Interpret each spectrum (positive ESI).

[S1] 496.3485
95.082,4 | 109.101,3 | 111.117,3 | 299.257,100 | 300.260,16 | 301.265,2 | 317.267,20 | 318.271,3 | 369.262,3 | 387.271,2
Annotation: Assigned ions: 317.267 C18H37O4+, 299.257 C18H35O3+. Likely the lipid MGMG 15:0 (C24H46O9, [M+NH4]+). RT 22.1 min.

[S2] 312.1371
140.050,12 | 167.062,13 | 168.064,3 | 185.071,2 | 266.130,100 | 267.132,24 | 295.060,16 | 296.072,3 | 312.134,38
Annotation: Precursor loses CH2O2 to 266.130. Best ion formula, uncertain: C17H18N3O3+. The call may need more than this one scan. RT 18.4 min.

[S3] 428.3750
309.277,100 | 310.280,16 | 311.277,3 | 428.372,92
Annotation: Formula candidates: C25H50NO4+ (45% of fragment height). If right, neutral C25H49NO4, [M+H]+. RT 20.9 min.

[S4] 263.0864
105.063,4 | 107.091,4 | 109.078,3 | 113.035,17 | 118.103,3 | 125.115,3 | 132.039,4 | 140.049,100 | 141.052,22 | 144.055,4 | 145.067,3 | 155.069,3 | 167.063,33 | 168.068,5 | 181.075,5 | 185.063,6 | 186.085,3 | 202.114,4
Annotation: Formula candidates: C13H15N2O2S+ (56% of fragment height). If right, neutral C13H14N2O2S, [M+H]+. Assuming C13H15N2O2S+: fragment formulas: 185.063 C9H13O2S+, 167.063 C8H11N2S+, 140.049 C10H6N+, 113.035 C4H5N2O2+. RT 20.5 min.

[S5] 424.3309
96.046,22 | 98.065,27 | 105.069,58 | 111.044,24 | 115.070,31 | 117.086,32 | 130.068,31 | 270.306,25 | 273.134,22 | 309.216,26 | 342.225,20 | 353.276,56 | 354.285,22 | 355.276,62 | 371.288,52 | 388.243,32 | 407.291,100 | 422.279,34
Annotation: By mass alone: 105.069 C8H9+. RT 19.2 min.

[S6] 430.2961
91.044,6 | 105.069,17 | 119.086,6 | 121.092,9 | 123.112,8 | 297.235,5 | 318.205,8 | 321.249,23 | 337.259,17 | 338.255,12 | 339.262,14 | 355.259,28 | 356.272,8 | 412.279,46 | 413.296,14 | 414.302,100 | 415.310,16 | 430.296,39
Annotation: Precursor loses H2O to 412.279, C2H5NO2 to 355.259. The ion is C26H40NO4+. A better scan would help confirm this. RT 17.4 min.

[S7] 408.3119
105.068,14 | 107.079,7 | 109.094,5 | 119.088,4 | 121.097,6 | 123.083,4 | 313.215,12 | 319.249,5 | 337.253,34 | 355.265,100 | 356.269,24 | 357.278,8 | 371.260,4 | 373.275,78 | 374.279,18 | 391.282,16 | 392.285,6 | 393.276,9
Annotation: Precursor loses NH3 to 391.282. Fragments: 373.275 C24H37O3+, 337.253 C24H33O+. The ion is C24H42NO4+. Likely class: Steroids and steroid derivatives. RT 18.3 min.

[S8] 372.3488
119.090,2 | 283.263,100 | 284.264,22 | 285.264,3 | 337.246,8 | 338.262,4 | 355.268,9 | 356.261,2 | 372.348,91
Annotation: [M]+ of C22H46NO3; a weak lead is 2-hexadecanoyloxyethyl-(2-hydroxyethyl)-dimethylazanium, CCCCCCCCCCCCCCCC(=O)OCC[N+](C)(C)CCO or something close to it. Likely class: Organonitrogen compounds. RT 20.9 min.
Possible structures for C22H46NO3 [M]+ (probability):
0.60 2-hexadecanoyloxyethyl-(2-hydroxyethyl)-dimethylazanium, CCCCCCCCCCCCCCCC(=O)OCC[N+](C)(C)CCO
0.40 other

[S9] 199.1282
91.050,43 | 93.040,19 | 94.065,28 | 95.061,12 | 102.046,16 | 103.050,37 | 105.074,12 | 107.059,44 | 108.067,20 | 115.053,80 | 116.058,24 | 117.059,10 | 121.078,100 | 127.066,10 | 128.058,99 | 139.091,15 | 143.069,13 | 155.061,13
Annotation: By mass alone: 95.061 C5H7N2+. RT 15.8 min.

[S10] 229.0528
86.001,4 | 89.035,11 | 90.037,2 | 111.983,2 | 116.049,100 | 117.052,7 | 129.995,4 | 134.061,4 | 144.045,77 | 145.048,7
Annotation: By mass alone: 116.049 C8H6N+. Formula candidates: C9H10N4NaS+ (81% of fragment height). RT 15.8 min.

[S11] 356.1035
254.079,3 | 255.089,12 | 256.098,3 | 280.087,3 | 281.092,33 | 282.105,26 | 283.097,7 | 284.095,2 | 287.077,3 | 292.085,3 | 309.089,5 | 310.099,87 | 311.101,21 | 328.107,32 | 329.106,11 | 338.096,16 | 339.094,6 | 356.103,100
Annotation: Precursor loses CO to 328.107. Peaks explained: 328.107 C20H14N3O2+, 255.089 C18H11N2+. Ion C21H14N3O3+, likely [M+H]+ of C21H13N3O3; structure open. RT 19.0 min.

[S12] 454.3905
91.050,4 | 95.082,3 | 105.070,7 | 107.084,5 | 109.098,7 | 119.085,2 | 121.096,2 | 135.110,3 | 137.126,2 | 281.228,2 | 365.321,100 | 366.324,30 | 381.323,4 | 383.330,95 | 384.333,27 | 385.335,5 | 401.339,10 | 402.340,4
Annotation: Peaks explained: 401.339 C27H45O2+, 383.330 C27H43O+, 365.321 C27H41+, 107.084 C8H11+, 105.070 C8H9+. [M+NH4]+ of C27H48O4; a weak lead is 5beta-cholestane-3alpha,7alpha,12alpha,26-tetrol, CC(CO)CCCC(C)C1CCC2C3C(O)CC4CC(O)CCC4(C)C3CC(O)C12C or something close to it. Likely class: Steroids and steroid derivatives. RT 21.1 min.
Possible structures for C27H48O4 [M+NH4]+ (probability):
0.08 Cholestane-3,7,12,25-tetrol, CC(CCCC(C)(C)O)C1CCC2C3C(O)CC4CC(O)CCC4(C)C3CC(O)C12C
0.05 5beta-Cholestane-3alpha,7alpha,12alpha,23-tetrol, CC(C)CC(O)CC(C)C1CCC2C3C(O)CC4CC(O)CCC4(C)C3CC(O)C12C
0.04 5beta-cholestane-3alpha,7alpha,12alpha,24-tetrol, CC(C)C(O)CCC(C)C1CCC2C3C(O)CC4CC(O)CCC4(C)C3CC(O)C12C
0.03 5beta-cholestane-3alpha,7alpha,12alpha,26-tetrol, CC(CO)CCCC(C)C1CCC2C3C(O)CC4CC(O)CCC4(C)C3CC(O)C12C
0.80 other

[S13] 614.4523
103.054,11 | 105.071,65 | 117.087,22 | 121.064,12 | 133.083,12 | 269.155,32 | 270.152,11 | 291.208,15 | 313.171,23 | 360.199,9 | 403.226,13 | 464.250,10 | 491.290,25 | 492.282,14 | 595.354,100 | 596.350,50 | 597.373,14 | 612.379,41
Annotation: By mass alone: 103.054 C8H7+. RT 19.6 min.

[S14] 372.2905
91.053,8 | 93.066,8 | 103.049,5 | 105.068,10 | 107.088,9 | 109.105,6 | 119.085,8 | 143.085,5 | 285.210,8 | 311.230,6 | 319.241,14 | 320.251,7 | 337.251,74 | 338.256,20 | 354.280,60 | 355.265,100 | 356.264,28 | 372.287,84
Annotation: Precursor loses H2O + NH3 to 337.251. Best ion formula, uncertain: C24H38NO2+. A better scan would help confirm this. RT 17.8 min.

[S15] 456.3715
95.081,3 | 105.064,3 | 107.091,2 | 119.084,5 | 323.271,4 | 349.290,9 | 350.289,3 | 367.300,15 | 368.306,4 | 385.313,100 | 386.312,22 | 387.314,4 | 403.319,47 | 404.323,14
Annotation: The ion is C26H50NO5+. A better scan would help confirm this. RT 16.0 min.

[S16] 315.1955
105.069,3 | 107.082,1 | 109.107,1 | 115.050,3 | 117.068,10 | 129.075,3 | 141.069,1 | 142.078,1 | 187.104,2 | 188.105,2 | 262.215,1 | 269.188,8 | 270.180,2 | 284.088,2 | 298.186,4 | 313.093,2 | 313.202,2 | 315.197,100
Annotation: Precursor loses CH2O2 to 269.188. Main product ions: 269.188 C19H25O+, 117.068 C9H9+, 105.069 C8H9+. Best ion formula, uncertain: C20H27O3+. RT 22.0 min.

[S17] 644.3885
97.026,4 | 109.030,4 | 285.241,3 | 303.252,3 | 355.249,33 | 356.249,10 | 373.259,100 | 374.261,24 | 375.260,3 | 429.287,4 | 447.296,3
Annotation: Best ion formula, uncertain: C29H58NO14+. RT 18.9 min.

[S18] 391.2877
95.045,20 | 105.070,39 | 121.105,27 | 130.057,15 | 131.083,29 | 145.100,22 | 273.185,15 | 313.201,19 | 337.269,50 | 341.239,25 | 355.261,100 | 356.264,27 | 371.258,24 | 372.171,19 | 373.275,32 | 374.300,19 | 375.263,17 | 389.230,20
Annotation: Precursor loses H2O to 373.275, 2 H2O to 355.261. Fragment formulas: 355.261 C24H35O2+, 105.070 C8H9+. The ion is C24H39O4+. Some main peaks are unassigned, so the spectrum may be mixed. RT 19.0 min.

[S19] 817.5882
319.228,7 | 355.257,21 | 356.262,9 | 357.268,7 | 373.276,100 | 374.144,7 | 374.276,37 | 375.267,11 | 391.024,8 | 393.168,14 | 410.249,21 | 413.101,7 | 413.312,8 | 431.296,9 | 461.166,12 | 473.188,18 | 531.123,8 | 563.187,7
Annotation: Fragments: 393.168 C24H25O5+, 375.267 C27H35O+. The ion is C48H81O10+. RT 16.4 min.

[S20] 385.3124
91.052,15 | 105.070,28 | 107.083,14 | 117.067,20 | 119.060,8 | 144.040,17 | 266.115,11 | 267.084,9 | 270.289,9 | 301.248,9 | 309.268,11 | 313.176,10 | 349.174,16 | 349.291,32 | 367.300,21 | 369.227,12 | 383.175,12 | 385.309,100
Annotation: Precursor loses H2O to 367.300. Best ion formula, uncertain: C26H41O2+. Another ion of the same compound would help confirm this. RT 15.9 min.

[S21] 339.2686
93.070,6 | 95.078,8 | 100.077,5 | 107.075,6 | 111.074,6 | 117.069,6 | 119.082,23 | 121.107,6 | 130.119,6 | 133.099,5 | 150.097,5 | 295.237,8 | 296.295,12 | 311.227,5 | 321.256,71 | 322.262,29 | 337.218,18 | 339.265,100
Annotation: Precursor loses H2O to 321.256. By mass alone: 117.069 C9H9+, 93.070 C7H9+. RT 20.4 min.

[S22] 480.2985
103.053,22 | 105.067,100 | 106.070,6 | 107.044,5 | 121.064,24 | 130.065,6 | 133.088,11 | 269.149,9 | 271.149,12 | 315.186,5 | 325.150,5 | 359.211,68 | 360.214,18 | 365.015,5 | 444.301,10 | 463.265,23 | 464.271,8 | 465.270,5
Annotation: Precursor loses NH3 to 463.265. By mass alone: 130.065 C9H8N+. RT 19.7 min.

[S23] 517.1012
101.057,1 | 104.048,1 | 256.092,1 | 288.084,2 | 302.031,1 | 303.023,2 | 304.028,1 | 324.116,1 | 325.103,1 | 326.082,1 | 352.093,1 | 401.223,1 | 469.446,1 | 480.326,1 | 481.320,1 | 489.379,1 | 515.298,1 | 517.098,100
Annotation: No annotation. RT 18.1 min.

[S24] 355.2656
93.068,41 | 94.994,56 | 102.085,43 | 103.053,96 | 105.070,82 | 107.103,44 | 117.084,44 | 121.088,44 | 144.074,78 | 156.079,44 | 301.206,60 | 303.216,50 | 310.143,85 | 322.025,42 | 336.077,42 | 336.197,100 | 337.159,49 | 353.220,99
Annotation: Assigned ions: 105.070 C8H9+, 103.053 C8H7+. Best ion formula, uncertain: C24H35O2+. Some main peaks are unassigned, so the spectrum may be mixed. RT 16.4 min.

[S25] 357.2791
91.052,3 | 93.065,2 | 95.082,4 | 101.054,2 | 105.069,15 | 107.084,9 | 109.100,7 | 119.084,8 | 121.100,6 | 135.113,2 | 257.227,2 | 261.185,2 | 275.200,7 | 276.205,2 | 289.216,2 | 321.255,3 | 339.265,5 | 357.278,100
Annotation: Precursor loses H2O to 339.265, 2 H2O to 321.255. Fragment formulas: 119.084 C9H11+, 107.084 C8H11+, 105.069 C8H9+. Best ion formula, uncertain: C24H37O2+. RT 19.9 min.

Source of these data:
Source: Bacteria (unidentified marine isolate)
Acquired on: micrOTOF-Q II
Preparation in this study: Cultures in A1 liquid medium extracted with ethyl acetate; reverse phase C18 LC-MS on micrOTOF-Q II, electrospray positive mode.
Material: bacterial culture extract
Insecticidal activity class: C
Medium: A1 liquid medium
Extract: ethyl acetate
Method: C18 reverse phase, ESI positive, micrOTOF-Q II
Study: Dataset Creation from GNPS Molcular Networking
